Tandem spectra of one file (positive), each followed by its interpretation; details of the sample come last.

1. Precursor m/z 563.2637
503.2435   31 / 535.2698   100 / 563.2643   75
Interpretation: Ion formula probably C34H35N4O4+. Elutes at 640 s.
Chance of each structure for C34H34N4O4 [M+H]+: C=CC1=C(C)c2cc3[nH]c(cc4nc(cc5[nH]c(cc1n2)c(C)c5CCC(=O)O)C(CCOC=O)=C4C)c(C)c3C=C 20%; something else 80%
Fragment ions: 563.2643 = C34H35N4O4+ (precursor); 535.2698 = C33H35N4O3+ (loss of CO); 503.2435 = C32H31N4O2+ (loss of C2H4O2)

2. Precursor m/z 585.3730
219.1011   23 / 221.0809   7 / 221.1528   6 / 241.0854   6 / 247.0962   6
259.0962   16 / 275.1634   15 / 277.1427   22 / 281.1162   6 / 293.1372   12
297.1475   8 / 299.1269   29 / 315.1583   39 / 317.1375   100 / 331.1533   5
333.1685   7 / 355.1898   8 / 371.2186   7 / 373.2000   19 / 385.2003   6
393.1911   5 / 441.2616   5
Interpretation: Ion formula probably C35H53O7+. Elutes at 641 s.
Fragment ions: 441.2616 = C27H37O5+; 393.1911 = C21H29O7+; 385.2003 = C23H29O5+; 373.2000 = C22H29O5+; 355.1898 = C22H27O4+; 333.1685 = C19H25O5+; 331.1533 = C19H23O5+; 317.1375 = C18H21O5+; 315.1583 = C19H23O4+; 299.1269 = C18H19O4+; 297.1475 = C19H21O3+; 293.1372 = C16H21O5+; 281.1162 = C18H17O3+; 277.1427 = C16H21O4+; 275.1634 = C17H23O3+; 259.0962 = C15H15O4+; 247.0962 = C14H15O4+; 241.0854 = C15H13O3+; 221.1528 = C14H21O2+; 221.0809 = C12H13O4+; 219.1011 = C13H15O3+

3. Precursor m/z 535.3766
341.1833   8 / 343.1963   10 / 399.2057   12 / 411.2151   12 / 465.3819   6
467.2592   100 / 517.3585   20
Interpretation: Ion formula probably C35H51O4+. This scan alone may not settle the call. Much of the strong signal is not assigned to this ion. Elutes at 641 s.

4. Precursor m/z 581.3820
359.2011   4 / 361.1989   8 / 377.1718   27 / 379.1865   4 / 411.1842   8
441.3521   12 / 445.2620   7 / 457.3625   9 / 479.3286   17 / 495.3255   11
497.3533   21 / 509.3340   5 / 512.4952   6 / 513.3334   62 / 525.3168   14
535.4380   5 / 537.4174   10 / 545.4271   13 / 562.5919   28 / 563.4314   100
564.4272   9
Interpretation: Ion formula probably C36H53O6+. This scan alone may not settle the call. Much of the strong signal is not assigned to this ion. Elutes at 639 s.

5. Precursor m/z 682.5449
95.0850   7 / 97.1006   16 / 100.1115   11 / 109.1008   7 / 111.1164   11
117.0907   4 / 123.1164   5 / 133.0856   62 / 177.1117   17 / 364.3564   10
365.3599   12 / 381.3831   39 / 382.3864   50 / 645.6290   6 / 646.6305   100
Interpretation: Reads as inorganic or metal-containing ion. This scan alone may not settle the call. Elutes at 643 s.

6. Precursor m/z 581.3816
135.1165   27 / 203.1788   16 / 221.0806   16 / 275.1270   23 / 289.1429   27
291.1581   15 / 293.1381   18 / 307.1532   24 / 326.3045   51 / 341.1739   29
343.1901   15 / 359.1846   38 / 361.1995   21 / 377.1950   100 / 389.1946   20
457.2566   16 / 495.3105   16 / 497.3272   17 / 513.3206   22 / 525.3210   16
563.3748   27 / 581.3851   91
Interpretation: Ion formula probably C36H53O6+. Elutes at 630 s.
Fragment ions: 581.3851 = C36H53O6+ (precursor); 525.3210 = C32H45O6+ (loss of C4H8); 513.3206 = C31H45O6+ (loss of C5H8); 495.3105 = C31H43O5+ (loss of C5H10O); 457.2566 = C27H37O6+; 389.1946 = C22H29O6+; 377.1950 = C21H29O6+; 361.1995 = C21H29O5+; 359.1846 = C21H27O5+; 343.1901 = C21H27O4+; 341.1739 = C21H25O4+; 307.1532 = C17H23O5+; 293.1381 = C16H21O5+; 291.1581 = C17H23O4+; 289.1429 = C17H21O4+; 275.1270 = C16H19O4+; 221.0806 = C12H13O4+; 203.1788 = C15H23+; 135.1165 = C10H15+

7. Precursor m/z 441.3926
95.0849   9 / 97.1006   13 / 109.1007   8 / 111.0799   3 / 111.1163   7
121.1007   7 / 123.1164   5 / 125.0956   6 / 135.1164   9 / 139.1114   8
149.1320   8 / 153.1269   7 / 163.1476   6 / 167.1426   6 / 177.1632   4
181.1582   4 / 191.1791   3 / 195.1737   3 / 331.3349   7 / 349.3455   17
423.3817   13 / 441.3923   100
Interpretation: Tentatively the lipid MG 24:1 (C27H52O4, [M+H]+). Elutes at 646 s.
Fragment ions: 441.3923 = C27H53O4+ (precursor); 423.3817 = C27H51O3+ (loss of H2O); 349.3455 = C24H45O+ (loss of C3H8O3); 331.3349 = C24H43+; 195.1737 = C13H23O+; 191.1791 = C14H23+; 181.1582 = C12H21O+; 177.1632 = C13H21+; 167.1426 = C11H19O+; 163.1476 = C12H19+; 153.1269 = C10H17O+; 149.1320 = C11H17+; 139.1114 = C9H15O+; 135.1164 = C10H15+; 125.0956 = C8H13O+; 123.1164 = C9H15+; 121.1007 = C9H13+; 111.1163 = C8H15+; 111.0799 = C7H11O+; 109.1007 = C8H13+; 97.1006 = C7H13+; 95.0849 = C7H11+

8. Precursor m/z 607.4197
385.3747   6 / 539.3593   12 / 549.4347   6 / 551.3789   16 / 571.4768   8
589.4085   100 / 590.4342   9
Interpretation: Losses from the precursor: H2O to 589.4085, C5H8 to 539.3593. Elutes at 635 s.

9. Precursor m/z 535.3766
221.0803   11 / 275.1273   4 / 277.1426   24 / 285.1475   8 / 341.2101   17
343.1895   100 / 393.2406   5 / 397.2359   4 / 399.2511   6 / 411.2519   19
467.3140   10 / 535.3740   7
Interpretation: Ion formula probably C35H51O4+. Elutes at 641 s.
Fragment ions: 535.3740 = C35H51O4+ (precursor); 467.3140 = C30H43O4+ (loss of C5H8); 411.2519 = C26H35O4+; 399.2511 = C25H35O4+; 397.2359 = C25H33O4+; 393.2406 = C26H33O3+; 343.1895 = C21H27O4+; 341.2101 = C22H29O3+; 285.1475 = C18H21O3+; 277.1426 = C16H21O4+; 275.1273 = C16H19O4+; 221.0803 = C12H13O4+

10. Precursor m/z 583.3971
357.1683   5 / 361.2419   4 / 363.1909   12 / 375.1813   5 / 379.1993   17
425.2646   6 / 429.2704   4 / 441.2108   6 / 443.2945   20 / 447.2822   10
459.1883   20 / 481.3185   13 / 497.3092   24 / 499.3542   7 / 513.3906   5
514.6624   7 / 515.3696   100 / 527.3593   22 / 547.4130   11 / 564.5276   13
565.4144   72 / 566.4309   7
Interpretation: The ion is C36H55O6+. This scan alone may not settle the call. Much of the strong signal is not assigned to this ion. Elutes at 634 s.

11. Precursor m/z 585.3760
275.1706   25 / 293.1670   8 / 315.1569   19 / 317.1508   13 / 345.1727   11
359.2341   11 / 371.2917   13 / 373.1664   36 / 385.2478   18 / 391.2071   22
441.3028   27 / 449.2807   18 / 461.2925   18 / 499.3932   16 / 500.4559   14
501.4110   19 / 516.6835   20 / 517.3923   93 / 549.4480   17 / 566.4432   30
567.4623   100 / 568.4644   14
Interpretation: Ion formula probably C35H53O7+. This scan alone may not settle the call. Much of the strong signal is not assigned to this ion. Elutes at 630 s.

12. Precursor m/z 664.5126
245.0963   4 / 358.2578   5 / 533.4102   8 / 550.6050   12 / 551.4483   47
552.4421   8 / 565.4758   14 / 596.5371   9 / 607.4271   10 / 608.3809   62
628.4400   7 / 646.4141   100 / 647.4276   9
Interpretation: Ion formula probably C39H70NO7+. This scan alone may not settle the call. Elutes at 635 s.

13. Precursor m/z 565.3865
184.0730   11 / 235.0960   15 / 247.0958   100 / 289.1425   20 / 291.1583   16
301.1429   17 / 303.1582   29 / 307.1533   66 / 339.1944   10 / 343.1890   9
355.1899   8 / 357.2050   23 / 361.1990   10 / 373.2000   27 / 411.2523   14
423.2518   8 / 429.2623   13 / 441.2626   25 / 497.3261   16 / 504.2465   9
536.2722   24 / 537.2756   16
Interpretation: Ion C36H53O5+, likely [M+H]+ of C36H52O5; structure open. Elutes at 638 s.
Fragment ions: 497.3261 = C31H45O5+ (loss of C5H8); 441.2626 = C27H37O5+; 429.2623 = C26H37O5+; 423.2518 = C27H35O4+; 411.2523 = C26H35O4+; 373.2000 = C22H29O5+; 361.1990 = C21H29O5+; 357.2050 = C22H29O4+; 355.1899 = C22H27O4+; 343.1890 = C21H27O4+; 339.1944 = C22H27O3+; 307.1533 = C17H23O5+; 303.1582 = C18H23O4+; 301.1429 = C18H21O4+; 291.1583 = C17H23O4+; 289.1425 = C17H21O4+; 247.0958 = C14H15O4+; 235.0960 = C13H15O4+; 184.0730 = C9H12O4+•

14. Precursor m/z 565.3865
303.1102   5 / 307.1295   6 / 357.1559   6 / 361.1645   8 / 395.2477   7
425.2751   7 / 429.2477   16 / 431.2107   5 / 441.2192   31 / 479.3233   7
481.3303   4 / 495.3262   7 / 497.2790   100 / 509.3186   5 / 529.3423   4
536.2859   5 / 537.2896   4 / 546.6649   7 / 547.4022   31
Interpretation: The ion is C36H53O5+. This scan alone may not settle the call. Much of the strong signal is not assigned to this ion. Elutes at 639 s.

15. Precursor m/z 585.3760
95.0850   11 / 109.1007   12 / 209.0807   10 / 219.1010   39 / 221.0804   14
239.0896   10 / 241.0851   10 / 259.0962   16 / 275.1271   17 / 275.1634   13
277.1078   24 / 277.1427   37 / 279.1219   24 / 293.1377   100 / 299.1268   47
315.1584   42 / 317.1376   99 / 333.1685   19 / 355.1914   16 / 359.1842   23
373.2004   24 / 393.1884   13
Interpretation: Ion formula probably C35H53O7+. Elutes at 629 s.
Fragment ions: 393.1884 = C21H29O7+; 373.2004 = C22H29O5+; 359.1842 = C21H27O5+; 333.1685 = C19H25O5+; 317.1376 = C18H21O5+; 315.1584 = C19H23O4+; 299.1268 = C18H19O4+; 293.1377 = C16H21O5+; 279.1219 = C15H19O5+; 277.1427 = C16H21O4+; 275.1634 = C17H23O3+; 275.1271 = C16H19O4+; 259.0962 = C15H15O4+; 241.0851 = C15H13O3+; 239.0896 = C12H15O5+; 221.0804 = C12H13O4+; 219.1010 = C13H15O3+; 209.0807 = C11H13O4+; 109.1007 = C8H13+; 95.0850 = C7H11+

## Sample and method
Source given for the study: soil microbial community
Acquired on: LTQ Orbitrap Velos Pro
Material: arid grassland soil
Treatment: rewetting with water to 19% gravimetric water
Time: 10 min after wet-up
Method: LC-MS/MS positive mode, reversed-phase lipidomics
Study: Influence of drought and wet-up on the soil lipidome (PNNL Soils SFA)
